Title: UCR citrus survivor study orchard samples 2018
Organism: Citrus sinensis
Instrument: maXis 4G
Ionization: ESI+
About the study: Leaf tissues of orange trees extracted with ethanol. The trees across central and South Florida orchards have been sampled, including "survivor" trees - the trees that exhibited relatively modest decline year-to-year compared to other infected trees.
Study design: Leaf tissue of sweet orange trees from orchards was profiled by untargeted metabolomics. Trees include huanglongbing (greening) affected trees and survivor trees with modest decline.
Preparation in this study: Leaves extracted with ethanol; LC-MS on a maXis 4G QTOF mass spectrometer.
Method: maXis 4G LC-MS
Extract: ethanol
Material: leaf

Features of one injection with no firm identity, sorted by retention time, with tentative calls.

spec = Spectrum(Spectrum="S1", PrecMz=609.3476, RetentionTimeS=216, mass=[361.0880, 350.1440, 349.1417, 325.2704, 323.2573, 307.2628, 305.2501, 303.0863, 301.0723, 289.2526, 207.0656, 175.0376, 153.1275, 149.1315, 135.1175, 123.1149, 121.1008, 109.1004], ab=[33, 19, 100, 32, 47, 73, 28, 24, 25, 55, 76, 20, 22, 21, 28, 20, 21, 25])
Ion C29H53O13+, likely [M+H]+ of C29H52O13; structure open. This ion alone may not settle the call.
Peak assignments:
- 109.1004 C8H13+
- 121.1008 C9H13+
- 135.1175 C10H15+
- 149.1315 C11H17+
- 153.1275 C10H17O+
- 207.0656 C11H11O4+
- 289.2526 C20H33O+
- 303.0863 C16H15O6+
- 307.2628 C20H35O2+
- 323.2573 C20H35O3+

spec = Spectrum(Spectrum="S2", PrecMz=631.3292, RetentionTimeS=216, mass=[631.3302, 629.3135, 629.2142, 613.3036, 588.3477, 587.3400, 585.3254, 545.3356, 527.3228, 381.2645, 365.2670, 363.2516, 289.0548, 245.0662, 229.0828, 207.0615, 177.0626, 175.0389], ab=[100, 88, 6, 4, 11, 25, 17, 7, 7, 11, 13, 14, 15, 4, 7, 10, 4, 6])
Best ion formula, uncertain: C29H52NaO13+. This scan alone may not settle the call.

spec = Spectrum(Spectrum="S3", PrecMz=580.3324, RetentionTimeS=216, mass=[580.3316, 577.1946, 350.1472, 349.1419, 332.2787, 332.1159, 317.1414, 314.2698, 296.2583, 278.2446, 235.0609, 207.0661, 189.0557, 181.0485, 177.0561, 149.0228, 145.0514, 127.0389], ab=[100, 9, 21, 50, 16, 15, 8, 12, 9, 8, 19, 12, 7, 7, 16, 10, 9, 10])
Best ion formula, uncertain: C27H50NO12+. This scan alone may not settle the call.

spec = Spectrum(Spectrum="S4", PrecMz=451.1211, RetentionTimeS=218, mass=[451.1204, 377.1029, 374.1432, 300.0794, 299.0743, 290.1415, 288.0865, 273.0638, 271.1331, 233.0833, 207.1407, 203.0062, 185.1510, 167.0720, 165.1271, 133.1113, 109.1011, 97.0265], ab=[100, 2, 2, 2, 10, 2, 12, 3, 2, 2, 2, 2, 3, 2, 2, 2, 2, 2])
Best ion formula, uncertain: C19H24NaO11+. This scan alone may not settle the call.

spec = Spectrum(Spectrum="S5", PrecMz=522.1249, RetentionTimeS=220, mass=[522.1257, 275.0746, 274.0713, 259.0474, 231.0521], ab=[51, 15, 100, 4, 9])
Formula candidates: C15H30N3O13P2+ (94% of fragment height); C18H29NNaO13S+ (94% of fragment height). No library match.

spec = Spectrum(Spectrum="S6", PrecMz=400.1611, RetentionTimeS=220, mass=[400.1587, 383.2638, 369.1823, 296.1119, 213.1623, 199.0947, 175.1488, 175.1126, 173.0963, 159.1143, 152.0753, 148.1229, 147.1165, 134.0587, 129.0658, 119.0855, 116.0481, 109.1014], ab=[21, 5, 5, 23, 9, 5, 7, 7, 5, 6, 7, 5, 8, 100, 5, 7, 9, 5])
Best ion formula, uncertain: C18H26NO9+. This scan alone may not settle the call.

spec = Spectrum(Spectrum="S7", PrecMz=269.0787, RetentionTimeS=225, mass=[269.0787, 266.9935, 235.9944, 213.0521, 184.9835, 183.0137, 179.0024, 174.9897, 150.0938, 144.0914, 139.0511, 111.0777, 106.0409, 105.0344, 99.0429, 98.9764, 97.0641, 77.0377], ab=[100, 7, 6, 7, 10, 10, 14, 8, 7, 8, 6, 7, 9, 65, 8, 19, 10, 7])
Best ion formula, uncertain: C14H14NaO4+. This scan alone may not settle the call.

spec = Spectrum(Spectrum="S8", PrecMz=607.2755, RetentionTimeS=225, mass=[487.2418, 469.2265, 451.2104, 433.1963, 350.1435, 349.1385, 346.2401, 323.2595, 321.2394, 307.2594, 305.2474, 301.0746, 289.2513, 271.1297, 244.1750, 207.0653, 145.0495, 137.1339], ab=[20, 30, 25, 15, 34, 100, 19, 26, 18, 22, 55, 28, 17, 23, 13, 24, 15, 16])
The ion is C31H43O12+. This scan alone may not settle the call.

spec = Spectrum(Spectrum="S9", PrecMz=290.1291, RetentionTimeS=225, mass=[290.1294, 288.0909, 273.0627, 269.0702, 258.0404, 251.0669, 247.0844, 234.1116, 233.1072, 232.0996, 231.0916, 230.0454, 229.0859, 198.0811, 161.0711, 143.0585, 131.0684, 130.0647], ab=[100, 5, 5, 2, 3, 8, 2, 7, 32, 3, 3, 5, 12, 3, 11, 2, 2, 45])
Ion C18H16N3O+, likely [M+H]+ of C18H15N3O; structure open. This scan alone may not settle the call.
Ranked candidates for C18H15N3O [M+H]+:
- 2-(1H-indol-3-ylmethyl)-3-methyl-2,7-naphthyridin-1-one, Cc1cc2ccncc2c(=O)n1Cc1c[nH]c2ccccc12: 0.10
- 2-[2-(1H-indol-3-yl)ethyl]-3H-quinazolin-4-one, O=c1[nH]c(CCc2c[nH]c3ccccc23)nc2ccccc12: 0.04
- other: 0.86
Peak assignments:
- 130.0647 C9H8N+
- 161.0711 C9H9N2O+
- 233.1072 C16H13N2+
- 290.1294 C18H16N3O+ (precursor)

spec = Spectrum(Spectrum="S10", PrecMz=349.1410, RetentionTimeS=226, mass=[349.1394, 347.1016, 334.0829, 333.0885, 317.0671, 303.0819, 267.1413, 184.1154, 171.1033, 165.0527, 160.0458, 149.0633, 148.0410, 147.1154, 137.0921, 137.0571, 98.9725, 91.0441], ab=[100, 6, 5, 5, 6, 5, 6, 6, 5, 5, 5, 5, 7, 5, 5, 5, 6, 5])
The ion is C20H22NaO4+. This ion alone may not settle the call.

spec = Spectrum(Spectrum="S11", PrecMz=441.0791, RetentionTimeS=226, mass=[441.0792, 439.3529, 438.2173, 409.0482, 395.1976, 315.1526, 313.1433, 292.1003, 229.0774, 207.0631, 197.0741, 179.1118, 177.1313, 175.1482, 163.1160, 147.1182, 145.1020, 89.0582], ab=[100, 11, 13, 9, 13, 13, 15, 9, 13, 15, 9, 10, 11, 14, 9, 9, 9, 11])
Best ion formula, uncertain: C20H18NaO10+. This scan alone may not settle the call.

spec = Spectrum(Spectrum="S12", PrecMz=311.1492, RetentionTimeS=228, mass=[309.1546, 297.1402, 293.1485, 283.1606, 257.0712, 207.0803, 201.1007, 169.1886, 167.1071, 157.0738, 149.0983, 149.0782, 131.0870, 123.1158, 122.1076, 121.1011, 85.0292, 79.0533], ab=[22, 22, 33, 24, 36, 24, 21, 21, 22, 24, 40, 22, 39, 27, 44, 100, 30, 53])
The ion is C16H23O6+. Some main peaks are unassigned, so the spectrum may be mixed.

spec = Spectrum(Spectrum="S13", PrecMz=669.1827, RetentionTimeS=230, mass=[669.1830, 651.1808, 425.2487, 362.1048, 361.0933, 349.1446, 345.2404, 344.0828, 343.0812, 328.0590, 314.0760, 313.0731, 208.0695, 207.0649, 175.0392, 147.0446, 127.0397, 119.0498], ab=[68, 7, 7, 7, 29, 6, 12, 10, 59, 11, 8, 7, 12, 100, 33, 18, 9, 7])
Ion C33H33O15+, likely [M+H]+ of C33H32O15; structure open.
Ranked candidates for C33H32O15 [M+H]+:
- COc1cc(C=CC(=O)OC2C(c3c(O)c(OC)c(O)c4c(=O)cc(-c5ccc(O)cc5)oc34)OC(CO)C(O)C2O)cc(OC)c1O (in silico): 0.04
- COc1cc(C=CC(=O)OCC2OC(c3c(O)c(OC)c(O)c4c(=O)cc(-c5ccc(O)cc5)oc34)C(O)C(O)C2O)cc(OC)c1O (in silico): 0.04
- COc1cc(-c2cc(=O)c3c(O)cc(O)c(C4OC(CO)C(O)C(O)C4OC(=O)C=Cc4cc(OC)c(O)c(OC)c4)c3o2)ccc1O (in silico): 0.03
- other: 0.89
Peak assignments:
- 119.0498 C8H7O+
- 127.0397 C6H7O3+
- 147.0446 C9H7O2+
- 175.0392 C10H7O3+
- 207.0649 C11H11O4+
- 343.0812 C18H15O7+
- 669.1830 C33H33O15+ (precursor)

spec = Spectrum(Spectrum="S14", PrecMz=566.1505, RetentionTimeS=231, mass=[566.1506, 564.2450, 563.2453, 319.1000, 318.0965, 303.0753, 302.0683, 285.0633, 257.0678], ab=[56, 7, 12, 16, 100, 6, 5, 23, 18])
Ion C25H28NO14+, likely [M+H]+ of C25H27NO14; structure open.
Peak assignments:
- 257.0678 C14H11NO4+•
- 285.0633 C15H11NO5+•
- 318.0965 C16H16NO6+
- 566.1506 C25H28NO14+ (precursor)

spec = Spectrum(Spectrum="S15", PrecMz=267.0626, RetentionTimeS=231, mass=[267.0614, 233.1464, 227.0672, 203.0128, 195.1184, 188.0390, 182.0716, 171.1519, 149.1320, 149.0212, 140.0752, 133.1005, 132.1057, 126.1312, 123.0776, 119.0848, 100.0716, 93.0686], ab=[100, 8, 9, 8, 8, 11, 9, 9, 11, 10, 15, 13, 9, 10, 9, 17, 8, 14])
Best ion formula, uncertain: C14H12NaO4+.
